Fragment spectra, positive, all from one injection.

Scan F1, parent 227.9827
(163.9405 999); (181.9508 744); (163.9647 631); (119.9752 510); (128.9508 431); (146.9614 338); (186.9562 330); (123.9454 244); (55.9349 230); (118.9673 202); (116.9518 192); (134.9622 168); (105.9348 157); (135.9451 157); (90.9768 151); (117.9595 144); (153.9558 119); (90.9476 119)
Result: Likely inorganic or metal-containing ion. Confidence 0.80. RT = 8.6 min

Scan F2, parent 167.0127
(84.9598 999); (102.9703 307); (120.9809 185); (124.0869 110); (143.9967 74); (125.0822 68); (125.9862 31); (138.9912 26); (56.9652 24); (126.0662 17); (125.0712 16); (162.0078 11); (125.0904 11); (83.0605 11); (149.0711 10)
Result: Likely inorganic or metal-containing ion. Confidence 0.80. RT = 8.8 min

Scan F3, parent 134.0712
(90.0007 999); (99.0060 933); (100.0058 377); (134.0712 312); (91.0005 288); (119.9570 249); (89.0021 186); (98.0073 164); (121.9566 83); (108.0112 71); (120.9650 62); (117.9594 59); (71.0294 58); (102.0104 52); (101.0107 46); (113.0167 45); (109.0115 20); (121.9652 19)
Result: The ion is C7H8N3+. This scan alone may not settle the call. Much of the strong signal is not assigned to this ion. RT = 8.7 min

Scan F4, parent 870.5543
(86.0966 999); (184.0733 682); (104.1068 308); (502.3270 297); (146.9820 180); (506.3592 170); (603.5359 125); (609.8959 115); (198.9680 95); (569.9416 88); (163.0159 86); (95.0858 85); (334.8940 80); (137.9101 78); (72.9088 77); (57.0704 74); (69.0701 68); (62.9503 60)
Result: No annotation. RT = 8.8 min

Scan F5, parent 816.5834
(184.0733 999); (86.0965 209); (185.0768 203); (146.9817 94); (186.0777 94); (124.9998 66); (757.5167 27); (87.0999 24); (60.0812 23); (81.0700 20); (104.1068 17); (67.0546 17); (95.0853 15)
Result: Best ion formula, uncertain: C46H84NNaO7P+. Class: Glycerophospholipids. Confidence 0.57. RT = 8.9 min.
Peak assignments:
  146.9817 = C2H5NaO4P+
  86.0965 = C5H12N+

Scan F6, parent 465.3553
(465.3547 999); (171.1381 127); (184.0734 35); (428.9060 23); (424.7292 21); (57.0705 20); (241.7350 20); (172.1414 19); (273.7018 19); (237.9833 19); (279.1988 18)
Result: Best ion formula, uncertain: C28H49O5+. Confidence 0.63. RT = 8.7 min.
Peak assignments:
  465.3547 = C28H49O5+ precursor
  184.0734 = C9H12O4+•
  171.1381 = C10H19O2+
  57.0705 = C4H9+
Possible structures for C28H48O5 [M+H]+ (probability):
  2-[2-[2-(4-octylphenoxy)ethoxy]ethoxy]ethyl octanoate, CCCCCCCCc1ccc(OCCOCCOCCOC(=O)CCCCCCC)cc1 (0.46)
  none of these (0.54)

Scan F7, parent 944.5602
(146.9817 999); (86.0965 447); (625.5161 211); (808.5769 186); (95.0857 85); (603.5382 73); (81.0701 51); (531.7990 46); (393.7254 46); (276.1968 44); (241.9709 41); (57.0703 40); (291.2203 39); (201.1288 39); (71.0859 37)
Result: Not annotated. RT = 8.6 min

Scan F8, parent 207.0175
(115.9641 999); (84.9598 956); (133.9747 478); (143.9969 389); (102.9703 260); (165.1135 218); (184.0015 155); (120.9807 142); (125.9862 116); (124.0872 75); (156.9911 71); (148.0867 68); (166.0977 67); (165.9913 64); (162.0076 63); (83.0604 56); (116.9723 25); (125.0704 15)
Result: Likely inorganic or metal-containing ion. Confidence 0.80. RT = 8.8 min

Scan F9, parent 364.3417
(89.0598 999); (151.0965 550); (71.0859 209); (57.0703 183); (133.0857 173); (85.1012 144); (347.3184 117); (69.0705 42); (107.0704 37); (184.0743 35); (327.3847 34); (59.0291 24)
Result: [M+NH4]+ of C20H42O4; a weak lead is 2-[2-(2-tetradecoxyethoxy)ethoxy]ethanol, CCCCCCCCCCCCCCOCCOCCOCCO or something close to it. Class: Organooxygen compounds. Confidence 0.59. RT = 8.8 min.
Peak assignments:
  151.0965 = C6H15O4+
  85.1012 = C6H13+
  71.0859 = C5H11+
  69.0705 = C5H9+
  57.0703 = C4H9+
Possible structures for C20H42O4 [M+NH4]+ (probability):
  2-[2-(2-tetradecoxyethoxy)ethoxy]ethanol, CCCCCCCCCCCCCCOCCOCCOCCO (0.59)
  none of these (0.41)

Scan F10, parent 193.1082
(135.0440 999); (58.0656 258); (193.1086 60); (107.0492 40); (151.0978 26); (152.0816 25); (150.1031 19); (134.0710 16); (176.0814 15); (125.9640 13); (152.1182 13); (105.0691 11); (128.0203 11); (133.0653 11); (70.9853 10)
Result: Best ion formula, uncertain: C9H13N4O+. This spectrum alone may not be enough to confirm it. RT = 8.7 min

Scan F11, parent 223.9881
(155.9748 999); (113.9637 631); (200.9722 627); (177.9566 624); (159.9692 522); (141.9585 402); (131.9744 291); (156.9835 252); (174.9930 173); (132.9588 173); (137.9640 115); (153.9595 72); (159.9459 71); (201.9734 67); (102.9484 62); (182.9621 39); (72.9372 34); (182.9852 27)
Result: Likely inorganic or metal-containing ion. Confidence 0.80. RT = 8.8 min

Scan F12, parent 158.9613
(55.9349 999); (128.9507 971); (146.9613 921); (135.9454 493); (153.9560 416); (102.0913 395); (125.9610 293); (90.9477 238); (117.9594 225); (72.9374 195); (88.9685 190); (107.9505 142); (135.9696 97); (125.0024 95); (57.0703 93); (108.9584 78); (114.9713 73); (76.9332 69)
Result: Likely inorganic or metal-containing ion. Confidence 0.80. RT = 8.5 min

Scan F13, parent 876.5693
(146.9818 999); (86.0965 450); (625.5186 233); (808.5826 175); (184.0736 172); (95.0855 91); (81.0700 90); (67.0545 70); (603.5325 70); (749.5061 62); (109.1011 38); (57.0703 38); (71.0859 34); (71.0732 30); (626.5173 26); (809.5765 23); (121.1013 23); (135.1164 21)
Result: No confident match or formula. RT = 8.4 min

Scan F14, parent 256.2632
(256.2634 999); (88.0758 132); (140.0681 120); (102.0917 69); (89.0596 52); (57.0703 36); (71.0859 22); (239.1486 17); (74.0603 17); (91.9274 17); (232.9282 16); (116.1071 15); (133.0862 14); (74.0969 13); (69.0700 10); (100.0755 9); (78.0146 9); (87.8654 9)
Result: Best ion formula, uncertain: C16H34NO+. Confidence 0.51. RT = 8.5 min.
Peak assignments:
  256.2634 = C16H34NO+ precursor
  116.1071 = C6H14NO+
  102.0917 = C5H12NO+
  100.0755 = C5H10NO+
  88.0758 = C4H10NO+
  74.0969 = C4H12N+
  74.0603 = C3H8NO+
  71.0859 = C5H11+
  69.0700 = C5H9+
  57.0703 = C4H9+
Possible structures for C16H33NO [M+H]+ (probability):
  Palmitamide, CCCCCCCCCCCCCCCC(N)=O (0.30)
  none of these (0.70)

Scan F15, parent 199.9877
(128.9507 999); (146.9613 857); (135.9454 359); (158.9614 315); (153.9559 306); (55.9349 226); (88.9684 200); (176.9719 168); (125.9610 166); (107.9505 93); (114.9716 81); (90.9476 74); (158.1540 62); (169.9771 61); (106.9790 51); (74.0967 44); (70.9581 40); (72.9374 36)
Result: Likely inorganic or metal-containing ion. Confidence 0.80. RT = 8.6 min

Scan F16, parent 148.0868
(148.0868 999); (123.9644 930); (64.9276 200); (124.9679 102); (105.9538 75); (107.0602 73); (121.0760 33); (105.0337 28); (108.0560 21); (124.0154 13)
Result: Best ion formula, uncertain: C8H10N3+. This scan alone may not settle the call. Much of the strong signal is not assigned to this ion. RT = 8.8 min

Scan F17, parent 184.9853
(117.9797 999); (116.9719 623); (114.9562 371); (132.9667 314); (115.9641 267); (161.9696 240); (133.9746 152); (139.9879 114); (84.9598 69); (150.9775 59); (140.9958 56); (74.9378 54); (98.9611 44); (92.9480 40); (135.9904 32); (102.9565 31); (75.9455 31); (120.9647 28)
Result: Likely inorganic or metal-containing ion. Confidence 0.80. RT = 8.7 min

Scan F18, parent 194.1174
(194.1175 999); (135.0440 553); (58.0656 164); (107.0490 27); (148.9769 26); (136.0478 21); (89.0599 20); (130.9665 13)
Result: Likely formula C11H16NO2 ([M]+, ion C11H16NO2+). Confidence 0.88. RT = 8.7 min.
Peak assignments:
  194.1175 = C11H16NO2+ precursor
  135.0440 = C8H7O2+ (loss of C3H9N)
  107.0490 = C7H7O+ (loss of C4H9NO)
  58.0656 = C3H8N+
Possible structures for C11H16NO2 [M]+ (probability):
  (4-carboxyphenyl)methyl-trimethylazanium, C[N+](C)(C)Cc1ccc(C(=O)O)cc1 (0.56)
  (3-carboxyphenyl)methyl-trimethylazanium, C[N+](C)(C)Cc1cccc(C(=O)O)c1 (0.06)
  none of these (0.38)

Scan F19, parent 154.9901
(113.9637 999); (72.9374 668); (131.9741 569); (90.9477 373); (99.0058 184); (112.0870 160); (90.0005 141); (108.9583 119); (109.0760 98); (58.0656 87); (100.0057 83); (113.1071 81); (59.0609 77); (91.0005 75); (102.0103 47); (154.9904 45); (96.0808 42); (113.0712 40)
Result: Likely inorganic or metal-containing ion. Confidence 0.80. RT = 8.9 min

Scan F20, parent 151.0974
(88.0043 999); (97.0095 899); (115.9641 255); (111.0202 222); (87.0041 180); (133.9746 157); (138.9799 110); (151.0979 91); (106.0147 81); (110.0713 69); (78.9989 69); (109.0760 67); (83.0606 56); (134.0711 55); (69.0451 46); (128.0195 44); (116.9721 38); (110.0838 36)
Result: Best ion formula, uncertain: C7H11N4+. Another ion of the same compound would help confirm this. Much of the strong signal is not assigned to this ion. RT = 8.9 min

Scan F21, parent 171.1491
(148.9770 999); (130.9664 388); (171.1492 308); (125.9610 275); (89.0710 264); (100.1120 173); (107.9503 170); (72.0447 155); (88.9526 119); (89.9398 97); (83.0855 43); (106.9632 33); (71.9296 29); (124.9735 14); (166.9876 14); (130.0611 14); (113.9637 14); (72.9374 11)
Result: Best ion formula, uncertain: C9H19N2O+. Much of the strong signal is not assigned to this ion. RT = 8.5 min

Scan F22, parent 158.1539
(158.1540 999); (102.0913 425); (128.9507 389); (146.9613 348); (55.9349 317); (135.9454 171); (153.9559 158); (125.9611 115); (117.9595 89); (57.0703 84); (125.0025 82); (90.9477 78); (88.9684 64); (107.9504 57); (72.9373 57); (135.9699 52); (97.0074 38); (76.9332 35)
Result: Likely formula C9H19NO ([M+H]+, ion C9H20NO+). RT = 8.8 min

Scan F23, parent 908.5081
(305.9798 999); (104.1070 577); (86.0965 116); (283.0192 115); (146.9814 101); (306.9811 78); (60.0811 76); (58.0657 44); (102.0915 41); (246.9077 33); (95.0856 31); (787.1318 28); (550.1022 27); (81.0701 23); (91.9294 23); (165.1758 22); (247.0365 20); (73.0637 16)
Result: No confident match or formula. RT = 8.5 min

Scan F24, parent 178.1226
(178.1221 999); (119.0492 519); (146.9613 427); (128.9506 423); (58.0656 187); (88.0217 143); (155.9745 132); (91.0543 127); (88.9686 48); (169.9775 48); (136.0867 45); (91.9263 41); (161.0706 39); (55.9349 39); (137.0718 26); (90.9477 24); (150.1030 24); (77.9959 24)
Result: The ion is C11H16NO+. RT = 8.5 min

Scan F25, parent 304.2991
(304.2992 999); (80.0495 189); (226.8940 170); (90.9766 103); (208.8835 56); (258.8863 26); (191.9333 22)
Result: Cetylpyridinium, CCCCCCCCCCCCCCCC[n+]1ccccc1 or a close isomer (C21H38N, [M]+). RT = 8.8 min

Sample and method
MS platform: Q Exactive
Study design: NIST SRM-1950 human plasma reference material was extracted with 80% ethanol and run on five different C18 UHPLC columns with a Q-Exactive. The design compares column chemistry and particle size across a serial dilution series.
Run type: blank
Method: Kinetex 1.3 um C18
Title: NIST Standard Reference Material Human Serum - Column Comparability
Keywords: GNPS, NIST, Serum, Chromatography
